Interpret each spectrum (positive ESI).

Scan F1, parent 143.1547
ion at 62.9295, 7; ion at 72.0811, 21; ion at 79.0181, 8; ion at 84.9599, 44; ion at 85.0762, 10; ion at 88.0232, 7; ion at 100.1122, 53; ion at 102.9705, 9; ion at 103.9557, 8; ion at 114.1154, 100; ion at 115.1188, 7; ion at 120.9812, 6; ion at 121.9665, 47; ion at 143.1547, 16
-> Likely formula C8H18N2 ([M+H]+, ion C8H19N2+). Estimated probability 0.74. Retention 4.1 min.
Annotated peaks: 143.1547 C8H19N2+ precursor; 100.1122 C6H14N+ (loss of C2H5N); 85.0762 C4H9N2+ (loss of C4H10); 72.0811 C4H10N+ (loss of C4H9N)

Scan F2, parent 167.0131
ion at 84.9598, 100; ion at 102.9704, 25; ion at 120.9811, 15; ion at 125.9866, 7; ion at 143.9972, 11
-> Reads as inorganic or metal-containing ion. Estimated probability 0.80. Retention 4.1 min.

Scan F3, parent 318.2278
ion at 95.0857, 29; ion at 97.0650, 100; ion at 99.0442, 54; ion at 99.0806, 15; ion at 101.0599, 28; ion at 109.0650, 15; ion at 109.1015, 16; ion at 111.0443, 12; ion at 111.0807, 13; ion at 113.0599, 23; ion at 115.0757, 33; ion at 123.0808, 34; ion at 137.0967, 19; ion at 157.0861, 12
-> Ion formula probably C16H32NO5+. Estimated probability 0.55. Retention 3.9 min.
Annotated peaks: 157.0861 C8H13O3+; 137.0967 C9H13O+; 123.0808 C8H11O+; 115.0757 C6H11O2+; 113.0599 C6H9O2+; 111.0807 C7H11O+; 111.0443 C6H7O2+; 109.1015 C8H13+; 109.0650 C7H9O+; 101.0599 C5H9O2+; 99.0806 C6H11O+; 99.0442 C5H7O2+; 97.0650 C6H9O+; 95.0857 C7H11+

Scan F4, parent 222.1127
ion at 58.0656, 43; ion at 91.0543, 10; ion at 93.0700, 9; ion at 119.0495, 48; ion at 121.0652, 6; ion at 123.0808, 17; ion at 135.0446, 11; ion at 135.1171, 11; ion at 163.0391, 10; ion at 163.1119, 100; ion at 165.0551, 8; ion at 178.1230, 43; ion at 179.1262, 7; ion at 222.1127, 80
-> The ion is C12H16NO3+. A better scan would help confirm this. Estimated probability 0.98. Retention 4.3 min.
Candidates for C12H16NO3 [M]+, with the chance of each: C[N+](C)(C)CC(=O)c1ccc(C(=O)O)cc1 (in silico) 8%; C[N+](C)(C)C(C(=O)O)C(=O)c1ccccc1 (in silico) 6%; none of these 86%
Annotated peaks: 222.1127 C12H16NO3+ precursor; 178.1230 C11H16NO+ (loss of CO2); 165.0551 C9H9O3+ (loss of C3H7N); 163.1119 C11H15O+ (loss of CHNO2); 163.0391 C9H7O3+ (loss of C3H9N); 135.1171 C10H15+ (loss of C2HNO3); 135.0446 C8H7O2+ (loss of C4H9NO); 123.0808 C8H11O+ (loss of C4H5NO2); 121.0652 C8H9O+; 119.0495 C8H7O+; 93.0700 C7H9+; 91.0543 C7H7+; 58.0656 C3H8N+

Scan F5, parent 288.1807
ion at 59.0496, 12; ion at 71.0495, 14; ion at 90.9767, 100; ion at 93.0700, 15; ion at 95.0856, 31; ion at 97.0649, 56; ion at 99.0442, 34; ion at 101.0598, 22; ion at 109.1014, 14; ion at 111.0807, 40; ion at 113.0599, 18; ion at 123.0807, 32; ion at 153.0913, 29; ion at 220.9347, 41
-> The ion is C14H26NO5+. This ion alone may not settle the call. Estimated probability 0.97. Retention 4.1 min.
Annotated peaks: 153.0913 C9H13O2+; 123.0807 C8H11O+; 113.0599 C6H9O2+; 111.0807 C7H11O+; 109.1014 C8H13+; 101.0598 C5H9O2+; 99.0442 C5H7O2+; 97.0649 C6H9O+; 95.0856 C7H11+; 93.0700 C7H9+; 71.0495 C4H7O+; 59.0496 C3H7O+

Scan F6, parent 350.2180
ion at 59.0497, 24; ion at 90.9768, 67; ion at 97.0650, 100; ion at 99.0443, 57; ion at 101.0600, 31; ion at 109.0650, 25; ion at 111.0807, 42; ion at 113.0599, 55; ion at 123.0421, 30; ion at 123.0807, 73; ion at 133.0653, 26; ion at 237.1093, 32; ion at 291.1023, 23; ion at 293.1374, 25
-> Ion formula probably C16H32NO7+. A better scan would help confirm this. Estimated probability 0.75. Retention 4.2 min.
Annotated peaks: 133.0653 C9H9O+; 123.0807 C8H11O+; 113.0599 C6H9O2+; 111.0807 C7H11O+; 109.0650 C7H9O+; 101.0600 C5H9O2+; 99.0443 C5H7O2+; 97.0650 C6H9O+; 59.0497 C3H7O+

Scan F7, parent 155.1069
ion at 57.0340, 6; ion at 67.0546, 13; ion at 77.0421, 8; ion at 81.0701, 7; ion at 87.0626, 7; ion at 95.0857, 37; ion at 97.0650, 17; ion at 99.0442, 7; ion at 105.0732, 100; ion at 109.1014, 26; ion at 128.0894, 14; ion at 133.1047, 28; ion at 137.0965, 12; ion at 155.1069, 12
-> Likely formula C9H14O2 ([M+H]+, ion C9H15O2+). Some main peaks are unassigned, so the spectrum may be mixed. Retention 3.9 min.

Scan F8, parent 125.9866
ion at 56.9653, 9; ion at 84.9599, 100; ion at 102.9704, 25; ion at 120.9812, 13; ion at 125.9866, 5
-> Probably not a sample metabolite as such: calcium adduct ion, CaC3H4NO2+. Estimated probability 0.65. Retention 4.0 min.

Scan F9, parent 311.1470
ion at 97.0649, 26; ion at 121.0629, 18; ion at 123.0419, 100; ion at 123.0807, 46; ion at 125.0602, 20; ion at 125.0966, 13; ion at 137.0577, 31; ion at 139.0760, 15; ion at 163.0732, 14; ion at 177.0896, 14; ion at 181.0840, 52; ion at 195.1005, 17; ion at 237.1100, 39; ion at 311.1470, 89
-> Ion formula probably C14H24NaO6+. A better scan would help confirm this. Estimated probability 0.81. Retention 4.1 min.
Annotated peaks: 311.1470 C14H24NaO6+ precursor; 237.1100 C11H18NaO4+ (loss of C3H6O2); 195.1005 C9H16NaO3+; 181.0840 C8H14NaO3+; 177.0896 C9H14NaO2+; 163.0732 C8H12NaO2+; 139.0760 C8H11O2+; 137.0577 C6H10NaO2+; 125.0966 C8H13O+; 125.0602 C7H9O2+; 123.0807 C8H11O+; 123.0419 C5H8NaO2+; 121.0629 C6H10NaO+; 97.0649 C6H9O+

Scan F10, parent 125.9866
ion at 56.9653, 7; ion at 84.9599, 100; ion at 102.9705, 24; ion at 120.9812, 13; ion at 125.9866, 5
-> Probably not a sample metabolite as such: calcium adduct ion, CaC3H4NO2+. Estimated probability 0.65. Retention 4.4 min.

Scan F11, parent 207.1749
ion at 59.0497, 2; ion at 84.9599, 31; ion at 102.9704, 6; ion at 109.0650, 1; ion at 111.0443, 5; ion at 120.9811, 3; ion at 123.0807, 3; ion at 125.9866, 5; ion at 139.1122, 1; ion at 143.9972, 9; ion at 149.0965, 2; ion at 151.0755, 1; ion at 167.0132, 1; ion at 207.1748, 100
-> Ion formula probably C14H23O+. The call may need more than this one scan. Retention 4.2 min.

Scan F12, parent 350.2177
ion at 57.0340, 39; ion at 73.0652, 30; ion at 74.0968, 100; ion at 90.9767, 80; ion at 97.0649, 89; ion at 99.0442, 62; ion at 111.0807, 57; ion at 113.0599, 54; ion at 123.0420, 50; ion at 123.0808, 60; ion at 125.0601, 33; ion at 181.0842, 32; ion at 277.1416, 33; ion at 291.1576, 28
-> Ion formula probably C16H32NO7+. Estimated probability 0.76. Retention 4.4 min.
Annotated peaks: 125.0601 C7H9O2+; 123.0808 C8H11O+; 113.0599 C6H9O2+; 111.0807 C7H11O+; 99.0442 C5H7O2+; 97.0649 C6H9O+; 74.0968 C4H12N+; 73.0652 C4H9O+; 57.0340 C3H5O+

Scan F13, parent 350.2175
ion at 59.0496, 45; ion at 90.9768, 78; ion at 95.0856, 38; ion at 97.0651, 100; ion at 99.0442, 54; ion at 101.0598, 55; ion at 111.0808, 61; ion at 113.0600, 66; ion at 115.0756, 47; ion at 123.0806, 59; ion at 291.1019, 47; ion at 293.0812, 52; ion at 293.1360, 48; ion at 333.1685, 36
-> Ion formula probably C16H32NO7+. Estimated probability 0.70. Retention 4.0 min.
Annotated peaks: 123.0806 C8H11O+; 115.0756 C6H11O2+; 113.0600 C6H9O2+; 111.0808 C7H11O+; 101.0598 C5H9O2+; 99.0442 C5H7O2+; 97.0651 C6H9O+; 95.0856 C7H11+; 59.0496 C3H7O+

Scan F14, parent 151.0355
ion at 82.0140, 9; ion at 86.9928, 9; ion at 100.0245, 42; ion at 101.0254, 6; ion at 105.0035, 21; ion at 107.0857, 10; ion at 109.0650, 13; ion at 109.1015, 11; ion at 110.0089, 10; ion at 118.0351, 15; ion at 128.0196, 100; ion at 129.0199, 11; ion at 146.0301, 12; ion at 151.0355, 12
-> Probably not a sample metabolite as such: magnesium adduct ion, MgC5H7N2O2+. Estimated probability 0.79. Retention 4.0 min.

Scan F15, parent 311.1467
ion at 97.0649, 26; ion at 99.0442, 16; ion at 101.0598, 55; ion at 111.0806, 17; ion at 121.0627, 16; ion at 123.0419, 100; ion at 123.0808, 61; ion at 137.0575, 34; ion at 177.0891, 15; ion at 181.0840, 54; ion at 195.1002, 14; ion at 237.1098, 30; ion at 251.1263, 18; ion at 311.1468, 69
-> Likely formula C14H24O6 ([M+Na]+, ion C14H24NaO6+). This ion alone may not settle the call. Estimated probability 0.81. Retention 4.3 min.
Annotated peaks: 311.1468 C14H24NaO6+ precursor; 251.1263 C12H20NaO4+ (loss of C2H4O2); 237.1098 C11H18NaO4+ (loss of C3H6O2); 195.1002 C9H16NaO3+; 181.0840 C8H14NaO3+; 177.0891 C9H14NaO2+; 137.0575 C6H10NaO2+; 123.0808 C8H11O+; 123.0419 C5H8NaO2+; 121.0627 C6H10NaO+; 111.0806 C7H11O+; 101.0598 C5H9O2+; 99.0442 C5H7O2+; 97.0649 C6H9O+

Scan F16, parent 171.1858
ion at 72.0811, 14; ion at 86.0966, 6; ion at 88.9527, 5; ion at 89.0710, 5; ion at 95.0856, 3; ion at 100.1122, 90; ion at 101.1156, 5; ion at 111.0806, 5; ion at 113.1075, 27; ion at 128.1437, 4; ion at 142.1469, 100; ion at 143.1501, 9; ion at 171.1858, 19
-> Likely formula C10H22N2 ([M+H]+, ion C10H23N2+). Estimated probability 0.88. Retention 4.3 min.
Candidates for C10H22N2 [M+H]+, with the chance of each: N,N,N',N'-tetraethylethene-1,2-diamine, CCN(C=CN(CC)CC)CC 15%; none of these 85%
Annotated peaks: 171.1858 C10H23N2+ precursor; 113.1075 C6H13N2+ (loss of C4H10); 100.1122 C6H14N+ (loss of C4H9N); 86.0966 C5H12N+ (loss of C5H11N); 72.0811 C4H10N+ (loss of C6H13N)

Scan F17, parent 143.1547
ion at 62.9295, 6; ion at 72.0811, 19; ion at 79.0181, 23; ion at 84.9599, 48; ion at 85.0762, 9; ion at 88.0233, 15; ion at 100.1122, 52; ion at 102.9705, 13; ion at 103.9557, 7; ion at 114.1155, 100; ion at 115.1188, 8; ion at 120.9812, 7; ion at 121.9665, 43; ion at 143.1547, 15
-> Likely formula C8H18N2 ([M+H]+, ion C8H19N2+). Estimated probability 0.74. Retention 3.9 min.
Annotated peaks: 143.1547 C8H19N2+ precursor; 100.1122 C6H14N+ (loss of C2H5N); 85.0762 C4H9N2+ (loss of C4H10); 72.0811 C4H10N+ (loss of C4H9N)

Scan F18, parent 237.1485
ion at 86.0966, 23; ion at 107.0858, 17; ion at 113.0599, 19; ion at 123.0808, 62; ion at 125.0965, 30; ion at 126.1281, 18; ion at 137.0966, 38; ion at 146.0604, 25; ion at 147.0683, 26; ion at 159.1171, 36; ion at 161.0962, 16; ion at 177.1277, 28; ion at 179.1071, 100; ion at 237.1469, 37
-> Mass differences fit C2H4O2 to 177.1277. By mass alone: 159.1171 C12H15+, 137.0966 C9H13O+, 126.1281 C8H16N+, 125.0965 C8H13O+, 123.0808 C8H11O+, 113.0599 C6H9O2+, 107.0858 C8H11+, 86.0966 C5H12N+. Often a marker: 86.0966 (leucine or isoleucine immonium); isomers are possible. No formula scored well. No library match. Retention 4.1 min.

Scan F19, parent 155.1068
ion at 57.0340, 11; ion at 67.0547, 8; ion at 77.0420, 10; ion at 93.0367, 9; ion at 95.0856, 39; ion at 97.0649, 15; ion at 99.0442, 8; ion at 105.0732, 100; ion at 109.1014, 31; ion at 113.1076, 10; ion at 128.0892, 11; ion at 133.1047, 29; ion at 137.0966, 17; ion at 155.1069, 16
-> Likely formula C9H14O2 ([M+H]+, ion C9H15O2+). Some main peaks are unassigned, so the spectrum may be mixed. Retention 4.3 min.

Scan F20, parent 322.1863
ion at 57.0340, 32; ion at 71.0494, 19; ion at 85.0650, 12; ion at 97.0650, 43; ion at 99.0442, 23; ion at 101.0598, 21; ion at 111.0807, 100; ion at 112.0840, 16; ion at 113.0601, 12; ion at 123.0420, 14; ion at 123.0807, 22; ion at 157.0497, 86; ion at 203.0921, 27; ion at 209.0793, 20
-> Likely formula C14H24O7 ([M+NH4]+, ion C14H28NO7+). Estimated probability 0.87. Retention 4.4 min.
Annotated peaks: 203.0921 C9H15O5+; 157.0497 C7H9O4+; 123.0807 C8H11O+; 113.0601 C6H9O2+; 111.0807 C7H11O+; 101.0598 C5H9O2+; 99.0442 C5H7O2+; 97.0650 C6H9O+; 85.0650 C5H9O+; 71.0494 C4H7O+; 57.0340 C3H5O+

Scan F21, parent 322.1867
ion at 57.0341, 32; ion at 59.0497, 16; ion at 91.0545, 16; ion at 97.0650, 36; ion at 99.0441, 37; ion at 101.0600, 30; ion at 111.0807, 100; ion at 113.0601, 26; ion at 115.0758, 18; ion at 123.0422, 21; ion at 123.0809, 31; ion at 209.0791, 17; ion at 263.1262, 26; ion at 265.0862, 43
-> Likely formula C14H24O7 ([M+NH4]+, ion C14H28NO7+). Estimated probability 0.87. Retention 4.2 min.
Annotated peaks: 123.0809 C8H11O+; 115.0758 C6H11O2+; 113.0601 C6H9O2+; 111.0807 C7H11O+; 101.0600 C5H9O2+; 99.0441 C5H7O2+; 97.0650 C6H9O+; 91.0545 C7H7+; 59.0497 C3H7O+; 57.0341 C3H5O+

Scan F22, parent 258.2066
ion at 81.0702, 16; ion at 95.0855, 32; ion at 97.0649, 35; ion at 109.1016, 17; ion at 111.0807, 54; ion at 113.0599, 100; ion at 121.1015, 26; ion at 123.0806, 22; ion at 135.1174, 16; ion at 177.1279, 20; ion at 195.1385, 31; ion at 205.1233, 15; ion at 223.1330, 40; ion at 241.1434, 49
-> Likely formula C14H24O3 ([M+NH4]+, ion C14H28NO3+). Estimated probability 0.75. Retention 4.2 min.
Annotated peaks: 195.1385 C12H19O2+ (loss of C2H9NO); 177.1279 C12H17O+ (loss of C2H11NO2); 135.1174 C10H15+; 123.0806 C8H11O+; 121.1015 C9H13+; 113.0599 C6H9O2+; 111.0807 C7H11O+; 109.1016 C8H13+; 97.0649 C6H9O+; 95.0855 C7H11+; 81.0702 C6H9+

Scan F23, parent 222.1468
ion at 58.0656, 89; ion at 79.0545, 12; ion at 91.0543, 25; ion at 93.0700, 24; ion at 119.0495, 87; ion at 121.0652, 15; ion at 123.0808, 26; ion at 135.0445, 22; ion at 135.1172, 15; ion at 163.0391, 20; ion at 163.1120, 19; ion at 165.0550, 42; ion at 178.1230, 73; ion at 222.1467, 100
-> The ion is C11H21NNaO2+. This ion alone may not settle the call. Retention 4.2 min.

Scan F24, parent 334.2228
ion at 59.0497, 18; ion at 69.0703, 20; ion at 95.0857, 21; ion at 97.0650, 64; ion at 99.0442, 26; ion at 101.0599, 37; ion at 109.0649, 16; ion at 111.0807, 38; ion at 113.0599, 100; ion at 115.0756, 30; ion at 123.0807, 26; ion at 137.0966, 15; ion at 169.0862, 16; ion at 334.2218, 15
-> Likely formula C16H28O6 ([M+NH4]+, ion C16H32NO6+). Estimated probability 0.86. Retention 4.3 min.
Annotated peaks: 334.2218 C16H32NO6+ precursor; 169.0862 C9H13O3+; 137.0966 C9H13O+; 123.0807 C8H11O+; 115.0756 C6H11O2+; 113.0599 C6H9O2+; 111.0807 C7H11O+; 109.0649 C7H9O+; 101.0599 C5H9O2+; 99.0442 C5H7O2+; 97.0650 C6H9O+; 95.0857 C7H11+; 69.0703 C5H9+; 59.0497 C3H7O+

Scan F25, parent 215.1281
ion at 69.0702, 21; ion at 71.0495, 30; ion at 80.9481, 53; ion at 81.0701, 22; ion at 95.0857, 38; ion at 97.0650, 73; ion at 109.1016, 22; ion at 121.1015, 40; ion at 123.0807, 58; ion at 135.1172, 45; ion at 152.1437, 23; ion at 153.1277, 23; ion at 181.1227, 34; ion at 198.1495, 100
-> Ion formula probably C11H19O4+. Estimated probability 0.56. Retention 4.0 min.
Annotated peaks: 153.1277 C10H17O+ (loss of CH2O3); 135.1172 C10H15+ (loss of CH4O4); 123.0807 C8H11O+ (loss of C3H8O3); 121.1015 C9H13+ (loss of C2H6O4); 109.1016 C8H13+; 97.0650 C6H9O+; 95.0857 C7H11+; 81.0701 C6H9+; 71.0495 C4H7O+; 69.0702 C5H9+

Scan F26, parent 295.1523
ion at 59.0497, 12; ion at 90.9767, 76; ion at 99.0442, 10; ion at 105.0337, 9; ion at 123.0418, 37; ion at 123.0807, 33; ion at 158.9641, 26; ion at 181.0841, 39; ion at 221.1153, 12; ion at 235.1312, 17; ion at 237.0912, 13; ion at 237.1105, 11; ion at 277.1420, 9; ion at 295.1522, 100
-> Likely formula C14H24O5 ([M+Na]+, ion C14H24NaO5+). This ion alone may not settle the call. Estimated probability 0.78. Retention 4.2 min.
Annotated peaks: 295.1522 C14H24NaO5+ precursor; 277.1420 C14H22NaO4+ (loss of H2O); 237.1105 C11H18NaO4+ (loss of C3H6O); 235.1312 C12H20NaO3+ (loss of C2H4O2); 221.1153 C11H18NaO3+ (loss of C3H6O2); 181.0841 C8H14NaO3+; 123.0807 C8H11O+; 123.0418 C5H8NaO2+; 105.0337 C7H5O+; 99.0442 C5H7O2+; 59.0497 C3H7O+

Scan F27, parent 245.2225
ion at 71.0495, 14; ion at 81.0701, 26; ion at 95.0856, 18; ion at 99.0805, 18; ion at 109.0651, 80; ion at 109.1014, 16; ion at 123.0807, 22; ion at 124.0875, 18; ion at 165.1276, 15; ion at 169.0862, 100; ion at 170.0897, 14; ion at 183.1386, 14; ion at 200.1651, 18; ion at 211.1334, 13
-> Ion formula probably C13H29N2O2+. This ion alone may not settle the call. Estimated probability 0.75. Retention 4.1 min.
Annotated peaks: 200.1651 C11H22NO2+ (loss of C2H7N); 123.0807 C8H11O+; 109.1014 C8H13+; 109.0651 C7H9O+; 99.0805 C6H11O+; 95.0856 C7H11+; 81.0701 C6H9+; 71.0495 C4H7O+

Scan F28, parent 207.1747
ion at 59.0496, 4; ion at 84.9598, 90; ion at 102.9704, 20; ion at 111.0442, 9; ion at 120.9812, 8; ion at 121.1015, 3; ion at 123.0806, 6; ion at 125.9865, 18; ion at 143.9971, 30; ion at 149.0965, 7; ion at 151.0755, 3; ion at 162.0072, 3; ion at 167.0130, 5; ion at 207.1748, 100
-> Ion formula probably C14H23O+. The call may need more than this one scan. Some main peaks are unassigned, so the spectrum may be mixed. Retention 4.0 min.

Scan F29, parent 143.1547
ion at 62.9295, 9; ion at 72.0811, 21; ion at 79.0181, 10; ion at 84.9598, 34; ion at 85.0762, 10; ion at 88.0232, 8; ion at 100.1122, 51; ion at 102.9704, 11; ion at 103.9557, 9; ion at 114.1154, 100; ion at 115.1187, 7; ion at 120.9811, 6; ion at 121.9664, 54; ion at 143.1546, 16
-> Likely formula C8H18N2 ([M+H]+, ion C8H19N2+). Estimated probability 0.74. Retention 4.3 min.
Annotated peaks: 143.1546 C8H19N2+ precursor; 100.1122 C6H14N+ (loss of C2H5N); 85.0762 C4H9N2+ (loss of C4H10); 72.0811 C4H10N+ (loss of C4H9N)

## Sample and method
Acquired on: Q Exactive
Run type: blank
Study: Nicotine Feeding Response Metabolomics
Repository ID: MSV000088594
